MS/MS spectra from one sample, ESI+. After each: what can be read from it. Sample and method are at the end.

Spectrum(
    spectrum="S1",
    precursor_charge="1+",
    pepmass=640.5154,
    peaks=[(313.273, 100, "C19H37O3+"), (275.201, 47, "C18H27O2+"), (95.085, 36, "C7H11+"), (81.070, 33, "C6H9+"), (93.070, 33, "C7H9+"), (107.085, 26, "C8H11+"), (109.101, 24, "C8H13+"), (119.086, 22, "C9H11+"), (131.085, 21, "C10H11+"), (89.060, 20)]
)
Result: Best ion formula, uncertain: C37H70NO7+. It comes off at 370 s.

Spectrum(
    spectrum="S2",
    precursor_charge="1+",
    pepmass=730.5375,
    peaks=[(573.487, 100, "C37H65O4+ loss of C3H12NO4P"), (601.519, 22, "C39H69O4+ loss of CH8NO4P"), (81.070, 17, "C6H9+"), (169.026, 15, "C4H10O5P+"), (95.085, 15, "C7H11+"), (93.070, 10, "C7H9+"), (121.101, 10, "C9H13+"), (79.054, 9, "C6H7+"), (109.101, 8, "C8H13+"), (135.117, 6, "C10H15+")]
)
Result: Best ion formula, uncertain: C40H77NO8P+. It comes off at 371 s.

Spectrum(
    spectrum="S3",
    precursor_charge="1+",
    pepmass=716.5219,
    peaks=[(573.486, 100, "C37H65O4+ loss of C2H10NO4P"), (95.085, 35, "C7H11+"), (169.026, 22, "C4H10O5P+"), (81.070, 21, "C6H9+"), (93.070, 21, "C7H9+"), (109.101, 20, "C8H13+"), (107.086, 14, "C8H11+"), (121.101, 12, "C9H13+"), (79.054, 11, "C6H7+"), (85.101, 11, "C6H13+")]
)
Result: C39H75NO8P+; most likely C39H71O8P as [M+NH4]+. No structure assigned. It comes off at 370 s.
Possible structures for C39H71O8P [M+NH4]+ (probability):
  CCC=CCC=CCC=CCCCCCCCC(=O)OC(COC(=O)CCCCCCCCCCCCCCC)COP(=O)(O)OCC (30%)
  CCC=CCC=CCC=CCCCCCCCCCC(=O)OC(COC(=O)CCCCCCCCCCCCC)COP(=O)(O)OCC (5%)
  CCC=CCC=CCC=CCCCCCCCC(=O)OCC(COP(=O)(O)OCC)OC(=O)CCCCCCCCCCCCCCC (in silico) (4%)
  other (61%)

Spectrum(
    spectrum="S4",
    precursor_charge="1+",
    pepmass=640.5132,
    peaks=[(313.273, 100, "C19H37O3+"), (275.200, 67, "C18H27O2+"), (81.070, 47, "C6H9+"), (95.085, 36, "C7H11+"), (587.464, 30, "C37H63O5+ loss of 2 H2O + NH3"), (147.117, 28, "C11H15+"), (109.101, 26, "C8H13+"), (133.101, 25, "C10H13+"), (93.070, 24, "C7H9+"), (105.070, 23, "C8H9+")]
)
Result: Best ion formula, uncertain: C37H70NO7+. It comes off at 367 s.

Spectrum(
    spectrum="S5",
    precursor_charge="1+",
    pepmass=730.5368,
    peaks=[(573.487, 100, "C37H65O4+ loss of C3H12NO4P"), (95.085, 23, "C7H11+"), (601.516, 20, "C39H69O4+ loss of CH8NO4P"), (81.070, 18, "C6H9+"), (169.026, 17, "C4H10O5P+"), (93.070, 13, "C7H9+"), (109.101, 10, "C8H13+"), (79.054, 9, "C6H7+"), (107.085, 9, "C8H11+"), (85.101, 8, "C6H13+")]
)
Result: C40H77NO8P+; most likely C40H73O8P as [M+NH4]+. No structure assigned. Likely class: Glycerophospholipids. It comes off at 365 s.
Possible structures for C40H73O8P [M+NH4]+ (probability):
  CCC=CCC=CCC=CCCCCCCCCCC(=O)OC(COC(=O)CCCCCCCCCCCCCCC)COP(=O)(O)OC (10%)
  CCC=CCC=CCC=CCCCCCCCC(=O)OC(COC(=O)CCCCCCCCCCCCCCC)COP(=O)(O)OCCC (in silico) (5%)
  CCC=CCC=CCC=CCCCCCCCC(=O)OC(COC(=O)CCCCCCCCCCCCCCCCC)COP(=O)(O)OC (4%)
  other (81%)

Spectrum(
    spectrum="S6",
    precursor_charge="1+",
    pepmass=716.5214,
    peaks=[(573.487, 100, "C37H65O4+ loss of C2H10NO4P"), (95.085, 24, "C7H11+"), (81.070, 20, "C6H9+"), (169.026, 18, "C4H10O5P+"), (93.070, 15, "C7H9+"), (109.101, 12, "C8H13+"), (121.101, 10, "C9H13+"), (79.054, 8, "C6H7+"), (313.273, 8, "C19H37O3+"), (83.086, 8, "C6H11+")]
)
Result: C39H75NO8P+; most likely C39H71O8P as [M+NH4]+. No structure assigned. Likely class: Glycerophospholipids. It comes off at 361 s.
Possible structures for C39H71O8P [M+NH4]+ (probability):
  CCC=CCC=CCC=CCCCCCCCC(=O)OC(COC(=O)CCCCCCCCCCCCCCC)COP(=O)(O)OCC (30%)
  CCC=CCC=CCC=CCCCCCCCCCC(=O)OC(COC(=O)CCCCCCCCCCCCC)COP(=O)(O)OCC (5%)
  CCC=CCC=CCC=CCCCCCCCC(=O)OCC(COP(=O)(O)OCC)OC(=O)CCCCCCCCCCCCCCC (in silico) (4%)
  other (61%)

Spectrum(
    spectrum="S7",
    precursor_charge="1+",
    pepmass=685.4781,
    peaks=[(573.488, 100, "C37H65O4+ loss of CH5O4P"), (95.085, 42, "C7H11+"), (81.070, 30, "C6H9+"), (93.070, 23, "C7H9+"), (109.101, 20, "C8H13+"), (121.101, 20, "C9H13+"), (317.247, 20, "C21H33O2+"), (85.101, 18, "C6H13+"), (83.086, 18, "C6H11+"), (261.220, 11, "C18H29O+")]
)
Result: Tentatively CCC=CCC=CCC=CCCCCCCCC(=O)OC(COC(=O)CCCCCCCCCCCCCCC)COP(=O)(O)OC or a related isomer (C38H69O8P, [M+H]+). Likely class: Glycerophospholipids. It comes off at 369 s.
Possible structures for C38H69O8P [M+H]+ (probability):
  CCC=CCC=CCC=CCCCCCCCC(=O)OC(COC(=O)CCCCCCCCCCCCCCC)COP(=O)(O)OC (56%)
  CCC=CCC=CCC=CCCCCCCCC(=O)OCC(COP(=O)(O)OC)OC(=O)CCCCCCCCCCCCCCC (in silico) (5%)
  other (39%)

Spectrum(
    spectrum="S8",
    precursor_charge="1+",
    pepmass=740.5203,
    peaks=[(597.487, 100), (81.070, 45, "C6H9+"), (95.085, 41, "C7H11+"), (93.070, 27, "C7H9+"), (121.101, 22, "C9H13+"), (184.073, 19, "C5H15NO4P+"), (79.054, 19, "C6H7+"), (107.085, 11, "C8H11+"), (169.026, 10, "C4H10O5P+"), (306.278, 9, "C20H36NO+")]
)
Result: Best ion formula, uncertain: C41H75NO8P+. It comes off at 361 s.
Possible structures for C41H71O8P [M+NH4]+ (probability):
  CCC=CCC=CCC=CCCCCCCCC(=O)OC(COC(=O)CCCCCCCC=CCC=CCCCCC)COP(=O)(O)OCC (30%)
  CCC=CCC=CCC=CCCCCCCCCCC(=O)OC(COC(=O)CCCCCCCC=CCC=CCCC)COP(=O)(O)OCC (4%)
  other (66%)

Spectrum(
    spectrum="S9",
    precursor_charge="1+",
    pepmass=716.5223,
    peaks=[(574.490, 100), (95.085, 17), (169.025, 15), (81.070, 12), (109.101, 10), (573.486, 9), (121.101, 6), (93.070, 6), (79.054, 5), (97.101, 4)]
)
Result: Best ion formula, uncertain: C39H75NO8P+. It comes off at 364 s.

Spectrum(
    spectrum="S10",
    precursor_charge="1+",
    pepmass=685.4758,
    peaks=[(573.488, 100, "C37H65O4+ loss of CH5O4P"), (95.085, 37, "C7H11+"), (81.070, 35, "C6H9+"), (121.101, 22, "C9H13+"), (109.101, 22, "C8H13+"), (93.070, 20, "C7H9+"), (107.085, 19, "C8H11+"), (135.117, 18, "C10H15+"), (169.026, 18, "C4H10O5P+"), (83.086, 17, "C6H11+")]
)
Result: Tentatively CCC=CCC=CCC=CCCCCCCCC(=O)OC(COC(=O)CCCCCCCCCCCCCCC)COP(=O)(O)OC or a related isomer (C38H69O8P, [M+H]+). Likely class: Glycerophospholipids. It comes off at 369 s.
Possible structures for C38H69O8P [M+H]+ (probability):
  CCC=CCC=CCC=CCCCCCCCC(=O)OC(COC(=O)CCCCCCCCCCCCCCC)COP(=O)(O)OC (56%)
  CCC=CCC=CCC=CCCCCCCCC(=O)OCC(COP(=O)(O)OC)OC(=O)CCCCCCCCCCCCCCC (in silico) (5%)
  other (39%)

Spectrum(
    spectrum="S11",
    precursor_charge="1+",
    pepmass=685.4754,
    peaks=[(573.488, 100, "C37H65O4+ loss of CH5O4P"), (95.085, 42, "C7H11+"), (81.070, 27, "C6H9+"), (261.221, 26, "C18H29O+"), (79.054, 20, "C6H7+"), (121.101, 20, "C9H13+"), (109.101, 18, "C8H13+"), (107.086, 10, "C8H11+"), (169.026, 9, "C4H10O5P+"), (147.116, 9, "C11H15+")]
)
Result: Tentatively CCC=CCC=CCC=CCCCCCCCC(=O)OC(COC(=O)CCCCCCCCCCCCCCC)COP(=O)(O)OC or a related isomer (C38H69O8P, [M+H]+). Likely class: Glycerophospholipids. It comes off at 368 s.
Possible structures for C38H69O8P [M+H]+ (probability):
  CCC=CCC=CCC=CCCCCCCCC(=O)OC(COC(=O)CCCCCCCCCCCCCCC)COP(=O)(O)OC (55%)
  CCC=CCC=CCC=CCCCCCCCC(=O)OCC(COP(=O)(O)OC)OC(=O)CCCCCCCCCCCCCCC (in silico) (5%)
  other (40%)

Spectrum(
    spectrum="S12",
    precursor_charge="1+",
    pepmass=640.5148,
    peaks=[(313.273, 100, "C19H37O3+"), (275.200, 62, "C18H27O2+"), (349.238, 44, "C21H33O4+"), (267.159, 32, "C15H23O4+"), (587.466, 30, "C37H63O5+ loss of 2 H2O + NH3"), (81.070, 29, "C6H9+"), (107.085, 27, "C8H11+"), (257.190, 23, "C18H25O+"), (105.070, 13, "C8H9+"), (159.117, 12, "C12H15+")]
)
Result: Best ion formula, uncertain: C37H70NO7+. It comes off at 362 s.

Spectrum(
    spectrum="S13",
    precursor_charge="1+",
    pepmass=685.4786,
    peaks=[(573.487, 100, "C37H65O4+ loss of CH5O4P"), (95.085, 28, "C7H11+"), (81.070, 20, "C6H9+"), (169.026, 19, "C4H10O5P+"), (93.070, 19, "C7H9+"), (83.085, 13, "C6H11+"), (261.221, 12, "C18H29O+"), (313.273, 12, "C19H37O3+"), (317.246, 12, "C21H33O2+"), (109.101, 12, "C8H13+")]
)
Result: Tentatively CCC=CCC=CCC=CCCCCCCCC(=O)OC(COC(=O)CCCCCCCCCCCCCCC)COP(=O)(O)OC or a related isomer (C38H69O8P, [M+H]+). Likely class: Glycerophospholipids. It comes off at 363 s.
Possible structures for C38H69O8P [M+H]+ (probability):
  CCC=CCC=CCC=CCCCCCCCC(=O)OC(COC(=O)CCCCCCCCCCCCCCC)COP(=O)(O)OC (56%)
  CCC=CCC=CCC=CCCCCCCCC(=O)OCC(COP(=O)(O)OC)OC(=O)CCCCCCCCCCCCCCC (in silico) (5%)
  other (39%)

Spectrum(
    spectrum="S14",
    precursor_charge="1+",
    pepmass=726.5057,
    peaks=[(597.486, 100), (81.070, 25, "C6H9+"), (95.085, 22, "C7H11+"), (93.070, 17, "C7H9+"), (121.101, 13, "C9H13+"), (109.101, 12, "C8H13+"), (107.085, 11, "C8H11+"), (79.054, 10, "C6H7+"), (105.070, 8, "C8H9+"), (135.116, 7, "C10H15+")]
)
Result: Tentatively CCC=CCC=CCC=CCCCCCCCC(=O)OC(COC(=O)CCCCCCCC=CCC=CCCCCC)COP(=O)(O)OC or a related isomer (C40H69O8P, [M+NH4]+). Likely class: Glycerophospholipids. It comes off at 367 s.
Possible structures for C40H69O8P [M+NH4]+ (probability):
  CCC=CCC=CCC=CCCCCCCCC(=O)OC(COC(=O)CCCCCCCC=CCC=CCCCCC)COP(=O)(O)OC (66%)
  CCC=CCC=CCC=CCCCCCCCCCC(=O)OC(COC(=O)CCCCCCCC=CCC=CCCC)COP(=O)(O)OC (4%)
  other (30%)

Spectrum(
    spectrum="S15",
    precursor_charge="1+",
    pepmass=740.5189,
    peaks=[(597.485, 100), (81.070, 38, "C6H9+"), (93.070, 32, "C7H9+"), (95.085, 30, "C7H11+"), (109.101, 20, "C8H13+"), (79.054, 13, "C6H7+"), (121.101, 11, "C9H13+"), (184.074, 10, "C5H15NO4P+"), (113.000, 9, "CH6O4P+"), (337.275, 9)]
)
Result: Best ion formula, uncertain: C41H75NO8P+. It comes off at 370 s.
Possible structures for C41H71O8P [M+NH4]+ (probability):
  CCC=CCC=CCC=CCCCCCCCC(=O)OC(COC(=O)CCCCCCCC=CCC=CCCCCC)COP(=O)(O)OCC (30%)
  CCC=CCC=CCC=CCCCCCCCCCC(=O)OC(COC(=O)CCCCCCCC=CCC=CCCC)COP(=O)(O)OCC (4%)
  other (66%)

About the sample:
Source: Cucumis melo and Bacillus subtilis
Acquired on: Q Exactive
Preparation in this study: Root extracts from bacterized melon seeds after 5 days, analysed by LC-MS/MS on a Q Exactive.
Setting: root position: mitad
Genotype: bmyA knockout
Strain: FZB42
Material: seed root
Time: 5 days
Title: Bacterized roots 3
Repository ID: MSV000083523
